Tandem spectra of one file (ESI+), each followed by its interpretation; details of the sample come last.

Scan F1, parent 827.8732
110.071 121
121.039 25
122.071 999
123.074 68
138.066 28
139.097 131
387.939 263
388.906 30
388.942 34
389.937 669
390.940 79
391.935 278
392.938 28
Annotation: By mass alone: 139.097 C6H11N4+, 122.071 C6H8N3+, 110.071 C5H8N3+. Formula: undetermined. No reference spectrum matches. tR 5.7 min.

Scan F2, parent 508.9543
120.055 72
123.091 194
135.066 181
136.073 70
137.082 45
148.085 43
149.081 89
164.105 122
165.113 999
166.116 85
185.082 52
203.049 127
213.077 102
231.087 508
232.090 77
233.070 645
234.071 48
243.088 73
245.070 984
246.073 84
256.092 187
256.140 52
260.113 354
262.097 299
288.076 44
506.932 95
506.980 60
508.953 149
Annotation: By mass alone: 123.091 C7H11N2+, 120.055 C6H6N3+. Formula: undetermined. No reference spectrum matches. tR 5.5 min.

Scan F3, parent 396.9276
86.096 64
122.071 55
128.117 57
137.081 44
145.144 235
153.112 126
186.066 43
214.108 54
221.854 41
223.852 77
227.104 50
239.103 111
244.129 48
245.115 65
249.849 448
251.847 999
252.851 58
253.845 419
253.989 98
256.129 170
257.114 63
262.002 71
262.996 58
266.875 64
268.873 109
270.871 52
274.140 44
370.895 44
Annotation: By mass alone: 145.144 C6H17N4+, 128.117 C6H14N3+, 122.071 C6H8N3+, 86.096 C5H12N+. Formula: undetermined. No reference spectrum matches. tR 5.9 min.

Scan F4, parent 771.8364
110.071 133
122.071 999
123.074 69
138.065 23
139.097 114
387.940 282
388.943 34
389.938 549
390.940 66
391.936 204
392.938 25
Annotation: By mass alone: 139.097 C6H11N4+, 122.071 C6H8N3+, 110.071 C5H8N3+. Formula: undetermined. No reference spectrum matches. tR 5.8 min.

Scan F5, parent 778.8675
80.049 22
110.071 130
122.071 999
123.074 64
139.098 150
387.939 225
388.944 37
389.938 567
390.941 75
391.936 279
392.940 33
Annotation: The ion at 389.938 would be the monomer if this is a proton-bound dimer. By mass alone: 139.098 C6H11N4+, 122.071 C6H8N3+, 110.071 C5H8N3+. Formula: undetermined. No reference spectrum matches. tR 5.8 min.

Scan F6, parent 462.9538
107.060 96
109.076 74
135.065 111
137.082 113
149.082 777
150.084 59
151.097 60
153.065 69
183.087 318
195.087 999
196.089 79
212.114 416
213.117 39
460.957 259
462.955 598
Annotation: By mass alone: 109.076 C6H9N2+, 107.060 C6H7N2+. Formula: undetermined. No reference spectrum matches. tR 5.5 min.

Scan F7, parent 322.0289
98.071 44 C4H8N3+
105.044 173 C6H5N2+
109.075 19
110.071 66 C5H8N3+
111.078 22
123.079 64 C6H9N3+•
133.039 175 C7H5N2O+
136.087 38 C7H10N3+
147.055 32 C8H7N2O+
149.082 260 C7H9N4+
150.066 31 C7H8N3O+
150.087 24
151.073 26
151.097 83 C7H11N4+
159.079 22
188.105 29 C10H12N4+•
196.970 29 C7H6BrN2+
198.969 19
201.099 28
214.109 83 C11H12N5+
215.115 46
224.965 116 C8H6BrN2O+ (C4H7N3 lost)
226.964 98
228.088 22 C11H10N5O+ (CH3Br lost)
242.103 85 C12H12N5O+ (HBr lost)
243.111 260 C12H13N5O+•
244.114 22
322.029 999 C12H13BrN5O+ (precursor)
Annotation: Ion C12H13BrN5O+, likely [M+H]+ of C12H12BrN5O; structure open. tR 5.5 min.

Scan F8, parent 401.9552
68.050 38
96.044 67 C5H6NO+
126.066 65 C5H8N3O+
127.097 21
138.066 999 C6H8N3O+
139.069 30
155.092 511 C6H11N4O+
181.071 83
249.849 44 C5H2Br2NO+
251.847 26
328.892 29
330.889 52
401.955 70 C12H14Br2N5O+ (precursor)
Annotation: Ion C12H14Br2N5O+, likely [M+H]+ of C12H13Br2N5O; structure open. tR 5.6 min.
Possible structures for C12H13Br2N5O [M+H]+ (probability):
  0.40 7-N-methyldibromophakellin, CN1C(N)=NC23CCCN2C(=O)c2cc(Br)c(Br)n2C13
  0.03 CN1C(=N)NC2n3c(cc(Br)c3Br)C(=O)N3CCCC213 (in silico)
  0.57 not listed

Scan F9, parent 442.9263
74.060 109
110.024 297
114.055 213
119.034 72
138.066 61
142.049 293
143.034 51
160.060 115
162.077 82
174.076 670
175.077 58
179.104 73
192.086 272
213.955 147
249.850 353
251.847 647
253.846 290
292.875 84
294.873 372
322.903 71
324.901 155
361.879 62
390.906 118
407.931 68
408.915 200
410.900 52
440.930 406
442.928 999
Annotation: By mass alone: 142.049 C6H8NO3+, 138.066 C6H8N3O+, 114.055 C5H8NO2+, 110.024 C5H4NO2+, 74.060 C3H8NO+. Formula: undetermined. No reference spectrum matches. tR 5.6 min.

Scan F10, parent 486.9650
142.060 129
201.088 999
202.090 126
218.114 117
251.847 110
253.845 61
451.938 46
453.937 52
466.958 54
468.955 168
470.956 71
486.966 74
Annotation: Mass differences fit H2O to 468.955. By mass alone: 142.060 C5H8N3O2+. Formula: undetermined. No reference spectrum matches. tR 5.6 min.

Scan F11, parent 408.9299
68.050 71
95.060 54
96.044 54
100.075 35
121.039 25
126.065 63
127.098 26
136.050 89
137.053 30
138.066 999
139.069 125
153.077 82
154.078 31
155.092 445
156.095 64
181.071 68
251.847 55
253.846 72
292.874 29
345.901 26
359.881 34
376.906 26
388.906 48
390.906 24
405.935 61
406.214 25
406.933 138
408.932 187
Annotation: By mass alone: 155.092 C6H11N4O+, 138.066 C6H8N3O+, 126.065 C5H8N3O+, 96.044 C5H6NO+, 95.060 C5H7N2+, 68.050 C4H6N+. Formula: undetermined. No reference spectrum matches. tR 5.7 min.

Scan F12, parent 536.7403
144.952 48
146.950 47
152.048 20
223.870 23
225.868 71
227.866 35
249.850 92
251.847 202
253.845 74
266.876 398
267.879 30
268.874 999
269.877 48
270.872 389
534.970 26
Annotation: Reads as inorganic or metal-containing ion. tR 5.8 min.

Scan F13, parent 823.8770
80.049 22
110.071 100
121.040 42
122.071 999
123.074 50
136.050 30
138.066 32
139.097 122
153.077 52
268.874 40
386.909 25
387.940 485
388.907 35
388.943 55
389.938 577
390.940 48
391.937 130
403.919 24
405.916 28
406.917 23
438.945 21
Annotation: By mass alone: 139.097 C6H11N4+, 122.071 C6H8N3+, 110.071 C5H8N3+. Formula: undetermined. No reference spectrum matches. tR 5.8 min.

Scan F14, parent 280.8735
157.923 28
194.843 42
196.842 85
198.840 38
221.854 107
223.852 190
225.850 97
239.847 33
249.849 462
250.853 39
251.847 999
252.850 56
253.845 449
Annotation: Reads as inorganic or metal-containing ion. tR 5.7 min.

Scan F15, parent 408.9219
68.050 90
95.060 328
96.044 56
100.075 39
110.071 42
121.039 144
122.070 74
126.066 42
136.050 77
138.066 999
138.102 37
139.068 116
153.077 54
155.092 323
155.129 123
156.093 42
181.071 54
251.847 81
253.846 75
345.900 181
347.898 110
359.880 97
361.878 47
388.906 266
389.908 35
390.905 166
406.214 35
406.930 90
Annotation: By mass alone: 155.129 C7H15N4+, 155.092 C6H11N4O+, 138.066 C6H8N3O+, 95.060 C5H7N2+, 68.050 C4H6N+. Formula: undetermined. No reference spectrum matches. tR 5.7 min.

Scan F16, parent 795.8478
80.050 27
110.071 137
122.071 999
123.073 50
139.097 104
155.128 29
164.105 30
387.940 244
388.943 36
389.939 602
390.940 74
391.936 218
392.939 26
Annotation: By mass alone: 139.097 C6H11N4+, 122.071 C6H8N3+, 110.071 C5H8N3+. Formula: undetermined. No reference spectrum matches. tR 5.7 min.

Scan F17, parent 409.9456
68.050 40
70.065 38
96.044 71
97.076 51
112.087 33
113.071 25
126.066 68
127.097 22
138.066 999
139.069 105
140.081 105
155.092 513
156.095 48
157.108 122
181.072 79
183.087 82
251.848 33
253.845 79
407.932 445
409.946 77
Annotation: By mass alone: 157.108 C6H13N4O+, 155.092 C6H11N4O+, 140.081 C6H10N3O+, 138.066 C6H8N3O+, 126.066 C5H8N3O+, 97.076 C5H9N2+. Formula: undetermined. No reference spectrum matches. tR 5.5 min.

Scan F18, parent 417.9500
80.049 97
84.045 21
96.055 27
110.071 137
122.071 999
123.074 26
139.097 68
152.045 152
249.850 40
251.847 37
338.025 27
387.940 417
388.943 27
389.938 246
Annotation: Mass differences fit CH2O to 387.940. By mass alone: 152.045 C6H6N3O2+, 139.097 C6H11N4+, 122.071 C6H8N3+, 110.071 C5H8N3+, 80.049 C5H6N+. Formula: undetermined. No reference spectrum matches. tR 5.6 min.

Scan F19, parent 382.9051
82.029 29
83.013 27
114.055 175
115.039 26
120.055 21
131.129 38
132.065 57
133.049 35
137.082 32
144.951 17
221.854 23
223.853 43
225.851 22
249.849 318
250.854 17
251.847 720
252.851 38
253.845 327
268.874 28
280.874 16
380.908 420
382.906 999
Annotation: Reads as inorganic or metal-containing ion. tR 5.6 min.

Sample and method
Source: Agelas (sponge)
Study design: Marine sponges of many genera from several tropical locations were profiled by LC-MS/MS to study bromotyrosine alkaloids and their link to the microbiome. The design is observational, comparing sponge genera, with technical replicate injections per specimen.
Run details: extract: dichloromethane-methanol (1:1); method: C18 reversed phase, positive ESI, Bruker ImpactII Qq-TOF; setting: Solomon Islands; material: frozen sponge tissue
Study: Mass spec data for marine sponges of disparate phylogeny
